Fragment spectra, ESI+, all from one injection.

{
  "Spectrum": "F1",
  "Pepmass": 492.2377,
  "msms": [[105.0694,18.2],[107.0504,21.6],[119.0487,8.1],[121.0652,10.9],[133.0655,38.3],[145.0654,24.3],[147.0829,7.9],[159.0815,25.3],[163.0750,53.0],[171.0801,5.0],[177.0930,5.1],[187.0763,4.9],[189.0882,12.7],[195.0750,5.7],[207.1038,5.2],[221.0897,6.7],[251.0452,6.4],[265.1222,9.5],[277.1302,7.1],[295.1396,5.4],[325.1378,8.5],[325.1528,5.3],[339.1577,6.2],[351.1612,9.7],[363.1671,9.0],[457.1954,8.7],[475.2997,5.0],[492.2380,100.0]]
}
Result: Ion C29H34NO6+, likely [M+NH4]+ of C29H30O6; structure open. Confidence 0.93. tR 9.9 min.
Fragment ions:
- m/z 105.0694 C8H9+
- m/z 119.0487 C8H7O+
- m/z 121.0652 C8H9O+
- m/z 133.0655 C9H9O+
- m/z 145.0654 C10H9O+
- m/z 159.0815 C11H11O+
- m/z 163.0750 C10H11O2+
- m/z 171.0801 C12H11O+
- m/z 187.0763 C12H11O2+
- m/z 265.1222 C18H17O2+
- m/z 277.1302 C15H19NO4+•
- m/z 295.1396 C15H21NO5+•
- m/z 339.1577 C21H23O4+ loss of C8H11NO2
- m/z 351.1612 C22H23O4+ loss of C7H11NO2
- m/z 363.1671 C19H25NO6+•
- m/z 492.2380 precursor
Candidates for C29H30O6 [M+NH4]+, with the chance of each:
- 9% c1ccc(OCC2CO2)c(Cc2cccc(Cc3ccccc3OCC3CO3)c2OCC2CO2)c1
- 6% CC(c1ccc(OCC2CO2)cc1)(c1ccc(OCC2CO2)cc1)c1ccc(OCC2CO2)cc1
- 4% c1cc(OCC2CO2)ccc1Cc1ccc(Cc2ccc(OCC3CO3)cc2)c(OCC2CO2)c1
- 81% none of these

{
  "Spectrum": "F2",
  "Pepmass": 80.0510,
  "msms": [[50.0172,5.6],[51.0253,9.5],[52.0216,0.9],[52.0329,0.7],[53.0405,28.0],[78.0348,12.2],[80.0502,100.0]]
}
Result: The ion is C5H6N+. tR 9.9 min.

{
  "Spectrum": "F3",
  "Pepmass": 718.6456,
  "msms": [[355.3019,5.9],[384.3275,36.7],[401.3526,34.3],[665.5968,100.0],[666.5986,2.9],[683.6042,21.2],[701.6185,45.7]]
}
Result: Ion C44H84N3O4+, likely [M+NH4]+ of C44H80N2O4; structure open. Confidence 0.72. tR 9.9 min.
Fragment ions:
- m/z 355.3019 C25H39O+
- m/z 384.3275 C26H42NO+
- m/z 401.3526 C26H45N2O+
- m/z 665.5968 C44H77N2O2+ loss of 2 H2O + NH3
- m/z 683.6042 C44H79N2O3+ loss of H2O + NH3
- m/z 701.6185 C44H81N2O4+ loss of NH3
Candidates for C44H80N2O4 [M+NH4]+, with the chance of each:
- 30% CCCCCCC(O)CCCCCCCCCCC(=O)NCc1cccc(CNC(=O)CCCCCCCCCCC(O)CCCCCC)c1
- 8% CCCCCCC(O)CCCCCCCCCCC(=O)NCc1ccc(CNC(=O)CCCCCCCCCCC(O)CCCCCC)cc1
- 62% none of these

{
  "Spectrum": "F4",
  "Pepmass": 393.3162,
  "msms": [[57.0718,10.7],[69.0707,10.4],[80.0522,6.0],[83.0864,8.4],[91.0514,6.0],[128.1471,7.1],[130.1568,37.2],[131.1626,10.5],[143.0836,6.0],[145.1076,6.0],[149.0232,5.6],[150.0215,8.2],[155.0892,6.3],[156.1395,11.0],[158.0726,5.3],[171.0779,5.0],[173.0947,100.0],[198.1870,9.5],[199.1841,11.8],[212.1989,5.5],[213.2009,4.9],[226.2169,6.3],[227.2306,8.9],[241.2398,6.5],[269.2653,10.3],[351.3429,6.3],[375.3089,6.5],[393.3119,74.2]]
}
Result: The ion is C28H41O+. A better scan would help confirm this. tR 10.0 min.

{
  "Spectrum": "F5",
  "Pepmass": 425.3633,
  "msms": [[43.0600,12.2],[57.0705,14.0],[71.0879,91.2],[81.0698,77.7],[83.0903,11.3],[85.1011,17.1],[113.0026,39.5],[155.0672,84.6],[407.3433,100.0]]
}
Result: [M+H]+ of C26H48O4; best candidate, uncertain: DINCH, CC(C)CCCCCCOC(=O)C1CCCCC1C(=O)OCCCCCCC(C)C. tR 10.0 min.

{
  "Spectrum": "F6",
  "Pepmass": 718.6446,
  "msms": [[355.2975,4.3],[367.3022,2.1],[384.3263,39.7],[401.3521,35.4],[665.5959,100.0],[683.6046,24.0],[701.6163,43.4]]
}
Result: Ion C44H84N3O4+, likely [M+NH4]+ of C44H80N2O4; structure open. Confidence 0.72. tR 10.0 min.
Fragment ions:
- m/z 384.3263 C26H42NO+
- m/z 401.3521 C26H45N2O+
- m/z 665.5959 C44H77N2O2+ loss of 2 H2O + NH3
- m/z 683.6046 C44H79N2O3+ loss of H2O + NH3
- m/z 701.6163 C44H81N2O4+ loss of NH3
Candidates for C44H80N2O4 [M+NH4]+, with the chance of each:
- 30% CCCCCCC(O)CCCCCCCCCCC(=O)NCc1cccc(CNC(=O)CCCCCCCCCCC(O)CCCCCC)c1
- 8% CCCCCCC(O)CCCCCCCCCCC(=O)NCc1ccc(CNC(=O)CCCCCCCCCCC(O)CCCCCC)cc1
- 62% none of these

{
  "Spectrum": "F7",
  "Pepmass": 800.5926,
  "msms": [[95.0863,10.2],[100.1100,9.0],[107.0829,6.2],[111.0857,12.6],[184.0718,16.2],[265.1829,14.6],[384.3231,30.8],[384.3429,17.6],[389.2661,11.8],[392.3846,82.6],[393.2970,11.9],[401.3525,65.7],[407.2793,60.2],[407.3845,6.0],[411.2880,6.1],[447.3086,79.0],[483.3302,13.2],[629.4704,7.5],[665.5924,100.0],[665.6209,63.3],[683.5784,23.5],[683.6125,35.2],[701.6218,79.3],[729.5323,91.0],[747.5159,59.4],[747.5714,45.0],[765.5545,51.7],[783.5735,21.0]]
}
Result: Precursor loses H2O + NH3 to 765.5545. By mass alone: 95.0863 C7H11+. Formula: undetermined. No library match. tR 10.0 min.

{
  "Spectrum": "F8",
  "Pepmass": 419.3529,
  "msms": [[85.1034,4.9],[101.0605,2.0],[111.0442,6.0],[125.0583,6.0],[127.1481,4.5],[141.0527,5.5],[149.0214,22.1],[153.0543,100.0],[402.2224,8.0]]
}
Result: Ion formula probably C27H47O3+. A better scan would help confirm this. Confidence 0.85. tR 10.0 min.
Fragment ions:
- m/z 111.0442 C6H7O2+
- m/z 127.1481 C9H19+
- m/z 153.0543 C8H9O3+

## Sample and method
MS platform: TripleTOF 5600
Method: positive mode, TripleTOF 5600
Run type: pooled QC
Dataset: Nitrogen deposition soil samples
